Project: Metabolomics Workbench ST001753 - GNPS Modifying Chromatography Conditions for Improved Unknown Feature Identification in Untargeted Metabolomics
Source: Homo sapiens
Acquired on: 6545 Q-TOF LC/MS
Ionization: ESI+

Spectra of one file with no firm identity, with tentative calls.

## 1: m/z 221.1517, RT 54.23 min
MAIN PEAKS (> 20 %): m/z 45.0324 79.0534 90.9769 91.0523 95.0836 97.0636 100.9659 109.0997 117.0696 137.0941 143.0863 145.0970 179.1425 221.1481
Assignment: Mass differences fit C2H2O to 179.1425. Low-mass fragments fit 117.0696 C9H9+, 79.0534 C6H7+.

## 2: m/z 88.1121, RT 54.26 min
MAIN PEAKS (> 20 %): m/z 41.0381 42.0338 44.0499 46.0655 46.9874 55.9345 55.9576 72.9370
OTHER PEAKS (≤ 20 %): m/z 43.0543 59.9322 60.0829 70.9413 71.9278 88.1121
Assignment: Likely formula C5H13N ([M+H]+, ion C5H14N+). Some main peaks are unassigned, so the spectrum may be mixed.

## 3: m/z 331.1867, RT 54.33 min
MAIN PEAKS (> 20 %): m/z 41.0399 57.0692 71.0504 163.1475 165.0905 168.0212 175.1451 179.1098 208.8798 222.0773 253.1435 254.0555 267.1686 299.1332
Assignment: Low-mass fragments fit 163.1475 C12H19+, 57.0692 C4H9+.

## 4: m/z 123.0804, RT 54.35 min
MAIN PEAKS (> 20 %): m/z 43.0185 [C2H3O+ (loss of C6H8)] 53.0387 [C4H5+ (loss of C4H6O)] 55.0542 [C4H7+ (loss of C4H4O)] 62.9831 67.0548 [C5H7+ (loss of C3H4O)] 76.9976 77.0380 [C6H5+ (loss of C2H6O)] 79.0546 [C6H7+ (loss of C2H4O)] 81.0693 [C6H9+ (loss of C2H2O)] 81.9364 123.0801 [C8H11O+ precursor]
OTHER PEAKS (≤ 20 %): m/z 55.9349 60.9876 105.0685
Assignment: Likely formula C8H10O ([M+H]+, ion C8H11O+).

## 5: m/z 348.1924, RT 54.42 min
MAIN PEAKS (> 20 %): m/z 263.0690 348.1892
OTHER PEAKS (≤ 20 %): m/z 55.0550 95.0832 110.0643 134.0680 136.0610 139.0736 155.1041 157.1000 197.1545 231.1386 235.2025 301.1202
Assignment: Low-mass fragments fit 55.0550 C4H7+.

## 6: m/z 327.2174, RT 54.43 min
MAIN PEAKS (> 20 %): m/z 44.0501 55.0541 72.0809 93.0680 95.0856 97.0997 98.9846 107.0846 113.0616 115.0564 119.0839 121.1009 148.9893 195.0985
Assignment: Low-mass fragments fit 121.1009 C9H13+, 107.0846 C8H11+, 95.0856 C7H11+, 72.0809 C4H10N+, 55.0541 C4H7+, 44.0501 C2H6N+.

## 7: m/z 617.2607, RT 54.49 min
MAIN PEAKS (> 20 %): m/z 299.1375 [C17H19N2O3+] 300.1386 617.2561 [C33H37N4O8+ precursor]
OTHER PEAKS (≤ 20 %): m/z 79.0534 [C6H7+] 132.0743 288.0994 301.1167 [C16H17N2O4+] 350.0428 363.9991 370.1573 413.1568 427.1520 442.3440 599.2420
Assignment: Likely formula C33H36N4O8 ([M+H]+, ion C33H37N4O8+). Class: Tetrapyrroles and derivatives. This scan alone may not settle the call.
Chance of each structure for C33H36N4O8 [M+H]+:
- C=CC1=C(C)C(=Cc2[nH]c(Cc3[nH]c(C=C4NC(=O)C(C)C4=CC(=O)O)c(C)c3CCC(=O)O)c(CCC(=O)O)c2C)NC1=O (in silico) 0.05
- CC(=O)c1c(O)[nH]c(C=C2N=C(CC3=NC(=Cc4[nH]c(O)c(C(C)=O)c4C)C(C)=C3CCC(=O)O)C(CCC(=O)O)=C2C)c1C 0.04
- C=CC1=C(C)C(=O)NC1=Cc1[nH]c(Cc2[nH]c(C=C3NC(=O)C(CC(=O)O)=C3C)c(C)c2CCC(=O)O)c(CCC(=O)O)c1C (in silico) 0.03
- not listed 0.88

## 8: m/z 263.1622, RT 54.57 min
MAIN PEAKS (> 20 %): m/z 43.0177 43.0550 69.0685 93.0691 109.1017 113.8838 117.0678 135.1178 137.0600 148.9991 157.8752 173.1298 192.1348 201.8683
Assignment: Best ion formula, uncertain: C14H24NaO3+. The call may need more than this one scan.

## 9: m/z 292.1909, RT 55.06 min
MAIN PEAKS (> 20 %): m/z 57.0694 [C4H9+] 120.0801 [C8H10N+ (loss of C9H16O3)] 166.0872
OTHER PEAKS (≤ 20 %): m/z 67.0544 [C5H7+] 103.0535 [C8H7+ (loss of C9H19NO3)] 123.0848 129.8800 136.0743 149.0569 177.0281 197.1287 228.8927 246.0866 251.0982
Assignment: [M+H]+ of C17H25NO3; probably Phe-C8:0, CCCCCCCC(=O)NC(Cc1ccccc1)C(=O)O or a near isomer. Class: Carboxylic acids and derivatives.
Chance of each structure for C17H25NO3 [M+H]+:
- Phe-C8:0, CCCCCCCC(=O)NC(Cc1ccccc1)C(=O)O 0.43
- not listed 0.57

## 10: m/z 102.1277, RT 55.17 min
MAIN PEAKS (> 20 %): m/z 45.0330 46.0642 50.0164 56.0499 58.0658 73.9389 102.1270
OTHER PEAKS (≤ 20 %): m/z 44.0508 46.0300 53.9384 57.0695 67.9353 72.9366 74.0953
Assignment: Best ion formula, uncertain: C6H16N+. The call may need more than this one scan.

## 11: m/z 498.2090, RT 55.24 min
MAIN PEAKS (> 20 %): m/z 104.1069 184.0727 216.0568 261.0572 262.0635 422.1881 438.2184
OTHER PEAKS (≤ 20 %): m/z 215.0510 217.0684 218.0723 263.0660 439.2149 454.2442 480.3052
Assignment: Low-mass fragments fit 104.1069 C5H14NO+.

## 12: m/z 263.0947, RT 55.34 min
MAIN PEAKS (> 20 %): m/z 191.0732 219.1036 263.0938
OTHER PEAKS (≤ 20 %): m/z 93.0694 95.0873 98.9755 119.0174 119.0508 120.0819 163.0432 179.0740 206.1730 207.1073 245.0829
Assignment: Low-mass fragments fit 93.0694 C7H9+. Ranked ion formulas (unconfirmed): C11H19O5S+ (score 0.15, explains 51%).

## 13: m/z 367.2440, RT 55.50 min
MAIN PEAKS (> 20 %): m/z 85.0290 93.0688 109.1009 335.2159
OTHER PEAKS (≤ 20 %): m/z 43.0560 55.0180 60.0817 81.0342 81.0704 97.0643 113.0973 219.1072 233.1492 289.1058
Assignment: Low-mass fragments fit 109.1009 C8H13+, 85.0290 C4H5O2+, 81.0704 C6H9+, 81.0342 C5H5O+, 55.0180 C3H3O+.

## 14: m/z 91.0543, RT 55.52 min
MAIN PEAKS (> 20 %): m/z 62.9825 65.0386 [C5H5+ (loss of C2H2)] 91.0545 [C7H7+ precursor]
OTHER PEAKS (≤ 20 %): m/z 51.0244 62.9621 63.0239 73.9368
Assignment: Best ion formula, uncertain: C7H7+. The call may need more than this one scan.

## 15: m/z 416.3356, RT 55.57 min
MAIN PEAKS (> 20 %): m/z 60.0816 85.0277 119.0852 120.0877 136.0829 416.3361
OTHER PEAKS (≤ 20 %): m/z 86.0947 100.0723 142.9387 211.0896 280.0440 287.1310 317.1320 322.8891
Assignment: Best ion formula, uncertain: C23H46NO5+.

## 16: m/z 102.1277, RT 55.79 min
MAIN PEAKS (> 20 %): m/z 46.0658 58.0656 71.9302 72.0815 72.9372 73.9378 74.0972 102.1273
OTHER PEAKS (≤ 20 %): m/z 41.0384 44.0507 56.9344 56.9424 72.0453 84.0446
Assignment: Mass differences fit C2H4 to 74.0972, C4H8 to 46.0658. Low-mass fragments fit 72.0815 C4H10N+, 58.0656 C3H8N+, 46.0658 C2H8N+.

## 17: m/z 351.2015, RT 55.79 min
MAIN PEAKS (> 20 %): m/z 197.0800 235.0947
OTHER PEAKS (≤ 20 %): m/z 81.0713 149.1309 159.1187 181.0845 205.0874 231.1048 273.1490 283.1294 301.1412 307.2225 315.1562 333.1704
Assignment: Ranked ion formulas (unconfirmed): C17H27N4O4+ (score 0.12, explains 53%).

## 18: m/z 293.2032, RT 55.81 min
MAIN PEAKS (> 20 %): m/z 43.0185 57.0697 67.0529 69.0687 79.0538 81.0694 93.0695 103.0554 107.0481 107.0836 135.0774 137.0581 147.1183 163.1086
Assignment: Low-mass fragments fit 93.0695 C7H9+, 81.0694 C6H9+, 79.0538 C6H7+, 57.0697 C4H9+, 43.0185 C2H3O+.

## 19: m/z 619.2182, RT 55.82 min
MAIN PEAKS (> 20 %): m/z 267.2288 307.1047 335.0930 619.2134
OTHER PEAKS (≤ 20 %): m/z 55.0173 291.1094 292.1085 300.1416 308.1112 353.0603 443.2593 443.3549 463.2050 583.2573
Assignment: Low-mass fragments fit 55.0173 C3H3O+.

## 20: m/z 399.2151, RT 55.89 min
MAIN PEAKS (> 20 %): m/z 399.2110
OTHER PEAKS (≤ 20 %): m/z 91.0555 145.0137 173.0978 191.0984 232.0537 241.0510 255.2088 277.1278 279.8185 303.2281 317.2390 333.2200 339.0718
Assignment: Low-mass fragments fit 145.0137 C5H5O5+.

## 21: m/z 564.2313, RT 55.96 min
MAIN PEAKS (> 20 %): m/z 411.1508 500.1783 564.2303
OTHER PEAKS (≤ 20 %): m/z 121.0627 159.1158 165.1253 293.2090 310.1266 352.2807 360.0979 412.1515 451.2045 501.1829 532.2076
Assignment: Mass differences fit CH4O to 532.2076. Low-mass fragments fit 159.1158 C12H15+.

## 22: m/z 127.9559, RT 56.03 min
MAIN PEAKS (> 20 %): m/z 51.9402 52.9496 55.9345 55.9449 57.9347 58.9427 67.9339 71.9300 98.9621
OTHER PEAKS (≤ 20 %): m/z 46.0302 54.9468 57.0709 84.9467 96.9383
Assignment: Likely inorganic or metal-containing ion.

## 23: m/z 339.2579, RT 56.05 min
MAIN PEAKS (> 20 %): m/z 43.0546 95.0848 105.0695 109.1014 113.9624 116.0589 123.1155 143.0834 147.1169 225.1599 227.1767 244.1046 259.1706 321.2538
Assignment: Low-mass fragments fit 147.1169 C11H15+, 109.1014 C8H13+, 105.0695 C8H9+, 95.0848 C7H11+, 43.0546 C3H7+.

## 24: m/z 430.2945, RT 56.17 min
MAIN PEAKS (> 20 %): m/z 100.1117 [C6H14N+] 309.2547 355.2595 430.2918 [C26H40NO4+ precursor]
OTHER PEAKS (≤ 20 %): m/z 60.0449 [C2H6NO+] 87.0440 [C4H7O2+] 95.0844 147.1141 255.1729 [C18H23O+ (loss of C8H17NO3)] 308.0789 319.2450 337.2499 412.2549 412.2825 [C26H38NO3+ (loss of H2O)]
Assignment: Best ion formula, uncertain: C26H40NO4+.

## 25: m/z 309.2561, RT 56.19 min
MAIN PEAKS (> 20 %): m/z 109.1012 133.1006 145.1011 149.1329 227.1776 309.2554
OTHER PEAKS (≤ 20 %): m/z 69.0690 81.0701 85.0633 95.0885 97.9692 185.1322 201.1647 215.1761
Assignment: Ranked ion formulas (unconfirmed): C23H33+ (score 0.62, explains 49%). If C23H33+: peaks explained: 185.1322 C14H17+, 149.1329 C11H17+, 145.1011 C11H13+, 133.1006 C10H13+, 109.1012 C8H13+, 81.0701 C6H9+, 69.0690 C5H9+.

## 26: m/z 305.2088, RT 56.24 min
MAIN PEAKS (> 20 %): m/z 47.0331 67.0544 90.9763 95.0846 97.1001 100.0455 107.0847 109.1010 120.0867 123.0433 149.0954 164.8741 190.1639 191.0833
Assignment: Low-mass fragments fit 109.1010 C8H13+, 107.0847 C8H11+, 95.0846 C7H11+, 67.0544 C5H7+. Ranked ion formulas (unconfirmed): C19H29O3+ (score 0.50, explains 38%).

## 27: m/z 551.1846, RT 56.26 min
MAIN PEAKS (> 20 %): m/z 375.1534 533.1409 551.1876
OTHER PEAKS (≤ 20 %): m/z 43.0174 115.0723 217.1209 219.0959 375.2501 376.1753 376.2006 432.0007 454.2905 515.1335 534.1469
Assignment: Mass differences fit C6H8O6 to 375.1534. Low-mass fragments fit 43.0174 C2H3O+.

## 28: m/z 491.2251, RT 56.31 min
MAIN PEAKS (> 20 %): m/z 199.0206 [C6H8NaO6+] 217.0310 [C6H10NaO7+] 297.1794 315.1922 [C18H28NaO3+ (loss of C6H8O6)]
OTHER PEAKS (≤ 20 %): m/z 43.0177 [C2H3O+] 71.0865 109.0989 146.1042 155.1053 181.0069 182.0130 297.1107 [C16H18NaO4+ (loss of C8H18O5)] 387.1465 408.1010
Assignment: Best ion formula, uncertain: C24H36NaO9+.

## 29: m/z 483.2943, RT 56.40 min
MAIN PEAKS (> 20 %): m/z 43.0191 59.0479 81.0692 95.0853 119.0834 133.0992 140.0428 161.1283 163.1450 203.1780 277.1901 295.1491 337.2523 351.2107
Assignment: Low-mass fragments fit 161.1283 C7H17N2O2+, 95.0853 C7H11+, 81.0692 C6H9+.
